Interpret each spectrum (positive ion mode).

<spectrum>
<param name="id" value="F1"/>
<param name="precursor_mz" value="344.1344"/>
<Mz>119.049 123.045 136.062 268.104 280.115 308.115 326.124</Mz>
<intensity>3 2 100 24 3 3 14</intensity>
<ann>"" "" "C5H6N5+" "C10H14N5O4+ (C6H4 lost)" "" "" "C16H16N5O3+ (H2O lost)"</ann>
</spectrum>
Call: Best ion formula, uncertain: C16H18N5O4+. Observed at 0.6 min.
Ranked candidates for C16H17N5O4 [M+H]+: 2-(6-aminopurin-9-yl)-5-(phenoxymethyl)oxolane-3,4-diol, Nc1ncnc2c1ncn2C1OC(COc2ccccc2)C(O)C1O: 0.12; something else: 0.88

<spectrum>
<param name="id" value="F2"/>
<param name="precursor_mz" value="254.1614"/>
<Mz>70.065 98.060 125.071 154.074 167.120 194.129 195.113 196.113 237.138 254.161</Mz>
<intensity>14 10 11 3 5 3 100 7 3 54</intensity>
<ann>"C4H8N+" "C5H8NO+" "C6H9N2O+" "" "" "" "C10H15N2O2+ (CH5N3 lost)" "" "" "C11H20N5O2+ precursor"</ann>
</spectrum>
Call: Tentatively Verpacamide A, NC(N)=NCCCC1NC(=O)C2CCCN2C1=O or a related isomer (C11H19N5O2, [M+H]+). Likely class: Carboxylic acids and derivatives. Observed at 0.8 min.
Ranked candidates for C11H19N5O2 [M+H]+: Verpacamide A, NC(N)=NCCCC1NC(=O)C2CCCN2C1=O: 0.59; something else: 0.41

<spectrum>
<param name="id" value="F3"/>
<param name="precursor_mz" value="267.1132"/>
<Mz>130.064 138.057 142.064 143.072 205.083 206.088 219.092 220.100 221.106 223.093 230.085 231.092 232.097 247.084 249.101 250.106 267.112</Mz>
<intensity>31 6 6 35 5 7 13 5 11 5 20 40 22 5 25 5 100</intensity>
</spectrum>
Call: Ranked ion formulas (unconfirmed): C16H15N2O2+, score 0.93. Top candidate: [M+H]+ of C16H14N2O2. Assuming C16H15N2O2+: main product ions: 231.092 C16H11N2+, 219.092 C15H11N2+, 130.064 C9H8N+. Neutral losses: 2 H2O to 231.092. Observed at 3.3 min.

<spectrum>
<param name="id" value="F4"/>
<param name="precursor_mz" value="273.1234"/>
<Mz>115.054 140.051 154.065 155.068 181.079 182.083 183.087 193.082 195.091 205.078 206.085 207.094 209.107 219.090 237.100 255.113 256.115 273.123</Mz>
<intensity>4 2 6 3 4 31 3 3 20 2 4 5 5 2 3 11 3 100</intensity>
<ann>"C9H7+" "" "C11H8N+" "" "" "" "" "" "C13H11N2+ (C2H6O3 lost)" "" "C14H10N2+•" "" "C14H13N2+ (CH2O2 + H2O lost)" "" "" "C15H15N2O2+ (H2O lost)" "" "C15H17N2O3+ precursor"</ann>
</spectrum>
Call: Best ion formula, uncertain: C15H17N2O3+. The call may need more than this one scan. Observed at 3.7 min.

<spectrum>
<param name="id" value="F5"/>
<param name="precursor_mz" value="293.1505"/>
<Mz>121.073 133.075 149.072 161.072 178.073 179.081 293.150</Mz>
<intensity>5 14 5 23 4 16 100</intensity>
<ann>"" "C8H9N2+" "" "C9H9N2O+" "C9H10N2O2+•" "C9H11N2O2+" "C15H21N2O4+ precursor"</ann>
</spectrum>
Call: Best ion formula, uncertain: C15H21N2O4+. Observed at 4.5 min.

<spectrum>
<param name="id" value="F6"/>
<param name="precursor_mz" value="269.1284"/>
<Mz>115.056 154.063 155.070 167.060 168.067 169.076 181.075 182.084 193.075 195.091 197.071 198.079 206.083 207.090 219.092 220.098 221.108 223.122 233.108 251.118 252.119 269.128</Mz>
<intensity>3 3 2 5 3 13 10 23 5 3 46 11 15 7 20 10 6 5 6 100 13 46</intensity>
<ann>"" "" "" "C11H7N2+" "" "C11H9N2+" "" "C12H10N2+•" "" "" "C12H9N2O+ (C4H8O lost)" "C12H10N2O+•" "" "" "C15H11N2+ (CH6O2 lost)" "" "C15H13N2+ (CH4O2 lost)" "C15H15N2+ (CH2O2 lost)" "C16H13N2+ (2 H2O lost)" "C16H15N2O+ (H2O lost)" "" "C16H17N2O2+ precursor"</ann>
</spectrum>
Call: Tentatively 5-(9H-pyrido[3,4-b]indol-1-yl)pent-2-ene-1,5-diol, OCC=CCC(O)c1nccc2c1[nH]c1ccccc12 or a related isomer (C16H16N2O2, [M+H]+). Likely class: Harmala alkaloids. Observed at 4.5 min.
Ranked candidates for C16H16N2O2 [M+H]+: 5-(9H-pyrido[3,4-b]indol-1-yl)pent-2-ene-1,5-diol, OCC=CCC(O)c1nccc2c1[nH]c1ccccc12: 0.40; [(2R,5S)-5-(9H-pyrido[3,4-b]indol-1-yl)oxolan-2-yl]methanol, OCC1CCC(c2nccc3c2[nH]c2ccccc23)O1: 0.08; C=C(CO)CC(O)c1nccc2c1[nH]c1ccccc12 (in silico): 0.04; something else: 0.48

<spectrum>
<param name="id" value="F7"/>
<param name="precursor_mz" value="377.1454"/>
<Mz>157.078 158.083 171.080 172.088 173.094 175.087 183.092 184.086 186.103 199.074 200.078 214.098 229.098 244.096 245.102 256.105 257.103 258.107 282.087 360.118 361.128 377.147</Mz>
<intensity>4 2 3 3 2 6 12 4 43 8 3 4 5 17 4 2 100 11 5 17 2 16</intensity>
<ann>"" "" "" "" "" "C10H11N2O+" "C12H11N2+" "C11H10N3+" "C11H12N3+" "" "" "C12H12N3O+" "C13H13N2O2+" "C12H12N4O2+•" "" "" "" "" "C15H12N3O3+ (C2H9NO3 lost)" "C17H18N3O6+ (NH3 lost)" "" "C17H21N4O6+ precursor"</ann>
</spectrum>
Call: Tentatively Riboflavin, Cc1cc2nc3c(=O)[nH]c(=O)nc-3n(CC(O)C(O)C(O)CO)c2cc1C (C17H20N4O6, [M+H]+). Observed at 5.0 min.
Ranked candidates for C17H20N4O6 [M+H]+: Riboflavin, Cc1cc2nc3c(=O)[nH]c(=O)nc-3n(CC(O)C(O)C(O)CO)c2cc1C: 0.61; Cc1cc(CC(O)C(O)C(O)CO)c2nc3[nH]c(=O)[nH]c(=O)c3nc2c1C: 0.08; something else: 0.31

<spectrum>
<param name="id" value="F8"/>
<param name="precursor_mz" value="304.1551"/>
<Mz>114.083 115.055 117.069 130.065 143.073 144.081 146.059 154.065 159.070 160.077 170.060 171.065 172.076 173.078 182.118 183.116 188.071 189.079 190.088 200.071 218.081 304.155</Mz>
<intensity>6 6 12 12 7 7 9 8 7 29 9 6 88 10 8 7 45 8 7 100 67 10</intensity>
<ann>"" "C9H7+" "" "C9H8N+" "" "C10H10N+" "C9H8NO+" "C11H8N+" "" "C10H10NO+" "C11H8NO+" "C8H11O4+" "C11H10NO+" "" "C10H16NO2+" "" "C11H10NO2+" "" "" "C12H10NO2+" "C12H12NO3+ (C5H10O lost)" "C17H22NO4+ precursor"</ann>
</spectrum>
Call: Likely formula C17H21NO4 ([M+H]+, ion C17H22NO4+). Observed at 5.3 min.

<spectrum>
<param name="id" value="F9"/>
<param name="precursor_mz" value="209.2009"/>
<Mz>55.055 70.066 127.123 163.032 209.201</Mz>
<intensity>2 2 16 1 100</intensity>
<ann>"C4H7+" "" "C7H15N2+ (C6H10 lost)" "" "C13H25N2+ precursor"</ann>
</spectrum>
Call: Likely formula C13H24N2 ([M+H]+, ion C13H25N2+). Observed at 6.0 min.

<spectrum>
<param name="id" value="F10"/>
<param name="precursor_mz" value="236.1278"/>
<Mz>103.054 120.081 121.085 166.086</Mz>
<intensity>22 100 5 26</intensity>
<ann>"C8H7+" "C8H10N+" "" "C9H12NO2+ (C4H6O lost)"</ann>
</spectrum>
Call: Tentatively Phe-C4:0, CCCC(=O)NC(Cc1ccccc1)C(=O)O (C13H17NO3, [M+H]+). Likely class: Carboxylic acids and derivatives. Observed at 6.2 min.
Ranked candidates for C13H17NO3 [M+H]+: Phe-C4:0, CCCC(=O)NC(Cc1ccccc1)C(=O)O: 0.53; 2-(2-methylpropanoylamino)-3-phenylpropanoic acid, CC(C)C(=O)NC(Cc1ccccc1)C(=O)O: 0.18; something else: 0.29

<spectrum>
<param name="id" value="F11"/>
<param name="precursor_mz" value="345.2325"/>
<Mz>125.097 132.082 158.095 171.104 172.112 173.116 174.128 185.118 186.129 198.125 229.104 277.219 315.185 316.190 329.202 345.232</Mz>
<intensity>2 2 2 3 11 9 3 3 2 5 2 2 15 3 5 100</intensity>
<ann>"" "" "" "C12H13N+•" "C12H14N+" "" "C12H16N+" "" "" "" "" "" "C22H23N2+ (C2H6 lost)" "" "C23H25N2+ (CH4 lost)" "C24H29N2+ precursor"</ann>
</spectrum>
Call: The ion is C24H29N2+. This scan alone may not settle the call. Observed at 7.6 min.

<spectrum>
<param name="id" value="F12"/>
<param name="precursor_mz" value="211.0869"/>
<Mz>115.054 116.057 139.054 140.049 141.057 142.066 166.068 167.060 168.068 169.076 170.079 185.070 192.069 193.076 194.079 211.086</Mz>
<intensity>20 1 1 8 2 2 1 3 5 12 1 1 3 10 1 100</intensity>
<ann>"C9H7+ (C4H4N2O lost)" "" "C11H7+ (C2H4N2O lost)" "C10H6N+ (C3H5NO lost)" "" "C10H8N+ (C3H3NO lost)" "" "C11H7N2+ (C2H4O lost)" "C11H8N2+•" "C11H9N2+ (C2H2O lost)" "" "C11H9N2O+ (C2H2 lost)" "C13H8N2+•" "C13H9N2+ (H2O lost)" "" "C13H11N2O+ precursor"</ann>
</spectrum>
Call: Tentatively 1-acetyl beta carboline, CC(=O)c1nccc2c1[nH]c1ccccc12 or a related isomer (C13H10N2O, [M+H]+). Observed at 7.7 min.
Ranked candidates for C13H10N2O [M+H]+: 1-acetyl beta carboline, CC(=O)c1nccc2c1[nH]c1ccccc12: 0.48; 1-(1H-perimidin-2-yl)ethanone, CC(=O)C1=Nc2cccc3cccc(c23)N1: 0.06; 1-(9H-pyrido[3,4-b]indol-4-yl)ethanone, CC(=O)c1cncc2[nH]c3ccccc3c12: 0.03; something else: 0.43

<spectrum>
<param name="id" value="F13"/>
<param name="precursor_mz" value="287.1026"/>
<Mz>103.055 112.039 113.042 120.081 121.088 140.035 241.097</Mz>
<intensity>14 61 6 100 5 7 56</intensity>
<ann>"C8H7+" "C5H6NO2+" "" "C8H10N+" "" "" "C14H13N2O2+ (CH2O2 lost)"</ann>
</spectrum>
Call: Tentatively O=C(NC(Cc1ccccc1)C(=O)O)c1ncccc1O (C15H14N2O4, [M+H]+). Likely class: Carboxylic acids and derivatives. Observed at 7.8 min.
Ranked candidates for C15H14N2O4 [M+H]+: O=C(NC(Cc1ccccc1)C(=O)O)c1ncccc1O: 0.66; something else: 0.34

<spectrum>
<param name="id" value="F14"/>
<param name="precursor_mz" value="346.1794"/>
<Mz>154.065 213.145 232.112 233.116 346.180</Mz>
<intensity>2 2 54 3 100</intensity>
<ann>"" "" "C17H14N+" "" "C23H24NO2+ precursor"</ann>
</spectrum>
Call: Best ion formula, uncertain: C23H24NO2+. Observed at 7.9 min.

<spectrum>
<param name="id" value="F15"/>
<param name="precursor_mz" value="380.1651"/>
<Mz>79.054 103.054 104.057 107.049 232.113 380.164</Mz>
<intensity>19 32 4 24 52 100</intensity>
<ann>"C6H7+" "C8H7+" "" "C7H7O+" "C17H14N+" "C26H22NO2+ precursor"</ann>
</spectrum>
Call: Likely formula C26H22NO2 ([M]+, ion C26H22NO2+). Observed at 7.9 min.
Ranked candidates for C26H22NO2 [M]+: O=C(O)C(Cc1ccccc1)[n+]1cc(-c2ccccc2)cc(-c2ccccc2)c1 (in silico): 0.07; O=C(O)C(Cc1ccccc1)[n+]1c(-c2ccccc2)cccc1-c1ccccc1 (in silico): 0.05; something else: 0.88

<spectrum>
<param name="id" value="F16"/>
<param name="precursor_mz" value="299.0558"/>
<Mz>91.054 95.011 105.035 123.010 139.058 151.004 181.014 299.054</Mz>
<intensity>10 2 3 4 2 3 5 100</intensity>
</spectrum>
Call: By mass alone: 91.054 C7H7+. Observed at 8.1 min.

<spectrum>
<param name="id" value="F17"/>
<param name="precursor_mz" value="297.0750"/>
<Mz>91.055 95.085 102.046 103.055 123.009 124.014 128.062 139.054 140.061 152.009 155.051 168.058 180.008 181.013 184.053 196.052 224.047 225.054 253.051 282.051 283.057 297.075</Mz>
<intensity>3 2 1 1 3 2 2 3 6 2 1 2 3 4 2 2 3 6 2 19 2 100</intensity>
<ann>"C7H7+" "" "" "C8H7+" "" "" "" "C11H7+" "C11H8+•" "" "" "" "" "C8H5O5+" "" "C13H8O2+•" "C14H8O3+•" "C14H9O3+ (C3H4O2 lost)" "C15H9O4+ (C2H4O lost)" "" "" "C17H13O5+ precursor"</ann>
</spectrum>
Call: Likely formula C17H12O5 ([M+H]+, ion C17H13O5+). Likely class: Flavonoids. Observed at 8.1 min.

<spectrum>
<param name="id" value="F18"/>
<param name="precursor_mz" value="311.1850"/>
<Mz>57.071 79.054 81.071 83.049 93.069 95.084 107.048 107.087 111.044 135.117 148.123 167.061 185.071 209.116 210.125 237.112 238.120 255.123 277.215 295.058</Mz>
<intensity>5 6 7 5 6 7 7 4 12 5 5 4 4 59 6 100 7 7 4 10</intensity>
<ann>"C4H9+" "C6H7+" "C6H9+" "C5H7O+" "C7H9+" "" "C7H7O+" "C8H11+" "C6H7O2+" "C10H15+" "" "" "" "" "" "C13H17O4+ (C4H10O lost)" "" "C13H19O5+ (C4H8 lost)" "" ""</ann>
</spectrum>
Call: Likely formula C17H26O5 ([M+H]+, ion C17H27O5+). Observed at 8.5 min.

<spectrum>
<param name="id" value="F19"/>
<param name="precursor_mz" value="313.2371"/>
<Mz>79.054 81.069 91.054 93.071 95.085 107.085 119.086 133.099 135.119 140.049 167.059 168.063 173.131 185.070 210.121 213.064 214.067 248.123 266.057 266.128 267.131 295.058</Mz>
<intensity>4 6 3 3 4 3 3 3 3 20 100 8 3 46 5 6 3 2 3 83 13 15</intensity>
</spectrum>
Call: Best ion formula, uncertain: C18H33O4+. The call may need more than this one scan. Much of the strong signal is not assigned to this ion. Observed at 8.5 min.

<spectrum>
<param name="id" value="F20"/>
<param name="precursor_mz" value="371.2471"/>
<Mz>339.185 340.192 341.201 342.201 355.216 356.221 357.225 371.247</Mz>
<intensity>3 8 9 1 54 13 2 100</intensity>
<ann>"" "" "C24H25N2+ (C2H6 lost)" "" "C25H27N2+ (CH4 lost)" "" "" "C26H31N2+ precursor"</ann>
</spectrum>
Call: The ion is C26H31N2+. This scan alone may not settle the call. Observed at 8.6 min.

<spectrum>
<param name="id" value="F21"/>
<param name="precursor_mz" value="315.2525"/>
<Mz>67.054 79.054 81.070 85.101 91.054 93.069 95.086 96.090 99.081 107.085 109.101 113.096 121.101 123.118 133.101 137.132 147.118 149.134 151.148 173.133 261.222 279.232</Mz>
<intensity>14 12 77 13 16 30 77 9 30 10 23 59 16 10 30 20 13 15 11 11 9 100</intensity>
<ann>"C5H7+" "C6H7+" "C6H9+" "C6H13+" "C7H7+" "C7H9+" "C7H11+" "" "C6H11O+" "C8H11+" "C8H13+" "C7H13O+" "C9H13+" "" "C10H13+" "C10H17+" "C11H15+" "" "C11H19+" "C13H17+" "C18H29O+ (3 H2O lost)" "C18H31O2+ (2 H2O lost)"</ann>
</spectrum>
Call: Likely formula C18H34O4 ([M+H]+, ion C18H35O4+). Likely class: Fatty Acyls. Observed at 8.8 min.

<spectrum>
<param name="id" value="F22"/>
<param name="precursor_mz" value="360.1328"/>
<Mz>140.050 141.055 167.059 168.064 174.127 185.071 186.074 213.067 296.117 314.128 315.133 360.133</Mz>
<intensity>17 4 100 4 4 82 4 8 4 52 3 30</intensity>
<ann>"C10H6N+" "" "" "" "" "C11H9N2O+" "" "C12H9N2O2+" "" "C20H16N3O+ (CH2O2 lost)" "" "C21H18N3O3+ precursor"</ann>
</spectrum>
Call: The ion is C21H18N3O3+. Likely class: Carboxylic acids and derivatives. Observed at 8.8 min.

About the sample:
Acquired on: ESI-qQTOF Impact II
Study design: Streptomyces sp. BRA-346 was grown in four culture media (A1, TSB, TSBY, ISP2) to compare secondary metabolite production. Ethyl acetate extracts were analysed by UPLC-MS/MS, with medium-only controls and DMSO blanks. A1 was grown in two independent batches (C3 and C5).
This injection: medium: ISP2; extract: ethyl acetate crude extract; run type: medium control; method: positive mode UPLC-MS/MS
Title: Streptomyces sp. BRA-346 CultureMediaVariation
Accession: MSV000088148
